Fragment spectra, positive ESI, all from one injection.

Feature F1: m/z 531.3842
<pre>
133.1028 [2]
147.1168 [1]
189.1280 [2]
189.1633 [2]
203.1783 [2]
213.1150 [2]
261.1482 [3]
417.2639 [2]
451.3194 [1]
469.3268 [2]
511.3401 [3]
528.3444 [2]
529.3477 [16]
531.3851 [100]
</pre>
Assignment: Fragments with one fitting formula: 147.1168 C11H15+. Observed at 8.2 min.

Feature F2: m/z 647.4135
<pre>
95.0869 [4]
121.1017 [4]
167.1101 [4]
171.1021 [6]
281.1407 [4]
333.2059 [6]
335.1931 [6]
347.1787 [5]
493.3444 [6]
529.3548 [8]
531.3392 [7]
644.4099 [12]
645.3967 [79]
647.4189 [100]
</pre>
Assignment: Fragments with one fitting formula: 171.1021 C9H15O3+, 121.1017 C9H13+. Observed at 8.2 min.

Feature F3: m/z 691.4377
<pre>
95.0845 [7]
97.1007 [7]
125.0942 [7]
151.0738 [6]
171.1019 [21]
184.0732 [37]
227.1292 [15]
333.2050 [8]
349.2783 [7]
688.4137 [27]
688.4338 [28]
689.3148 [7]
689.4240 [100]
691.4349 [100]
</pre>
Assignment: Fragments with one fitting formula: 171.1019 C9H15O3+. Observed at 8.2 min.

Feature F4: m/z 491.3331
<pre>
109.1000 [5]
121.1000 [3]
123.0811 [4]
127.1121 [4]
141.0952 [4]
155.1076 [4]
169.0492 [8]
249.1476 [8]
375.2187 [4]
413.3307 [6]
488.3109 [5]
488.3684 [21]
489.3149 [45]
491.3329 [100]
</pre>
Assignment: Fragments with one fitting formula: 127.1121 C8H15O+, 123.0811 C8H11O+. Observed at 8.1 min.

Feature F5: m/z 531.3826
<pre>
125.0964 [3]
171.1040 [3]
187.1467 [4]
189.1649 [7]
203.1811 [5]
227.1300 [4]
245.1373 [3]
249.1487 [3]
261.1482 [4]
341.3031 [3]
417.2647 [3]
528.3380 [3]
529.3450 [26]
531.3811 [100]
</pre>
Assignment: No annotation. Observed at 8.1 min.

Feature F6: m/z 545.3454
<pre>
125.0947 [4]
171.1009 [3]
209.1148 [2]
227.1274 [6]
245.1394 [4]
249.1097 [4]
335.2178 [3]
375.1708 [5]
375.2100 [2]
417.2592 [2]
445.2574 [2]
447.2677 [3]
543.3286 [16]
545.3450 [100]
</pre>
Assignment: Best ion formula, uncertain: C30H50NaO7+. Observed at 8.3 min.

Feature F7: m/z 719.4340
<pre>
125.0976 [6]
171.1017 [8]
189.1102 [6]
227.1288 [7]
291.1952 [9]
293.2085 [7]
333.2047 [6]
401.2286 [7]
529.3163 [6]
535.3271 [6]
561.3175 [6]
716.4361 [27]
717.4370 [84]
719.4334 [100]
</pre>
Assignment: Fragments with one fitting formula: 171.1017 C9H15O3+. Observed at 8.2 min.

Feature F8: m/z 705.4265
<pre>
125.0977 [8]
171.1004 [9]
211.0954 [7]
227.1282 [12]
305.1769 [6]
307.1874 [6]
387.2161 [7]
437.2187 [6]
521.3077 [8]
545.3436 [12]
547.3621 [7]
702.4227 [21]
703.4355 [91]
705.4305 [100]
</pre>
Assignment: Unknown. Observed at 8.2 min.

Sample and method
Source: Homo sapiens
Instrument: maXis
Preparation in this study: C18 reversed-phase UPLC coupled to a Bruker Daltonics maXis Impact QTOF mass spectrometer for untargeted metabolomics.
Method: C18 RP-UPLC, Bruker maXis Impact
Title: ONR Fecal match - ONR Plasma match
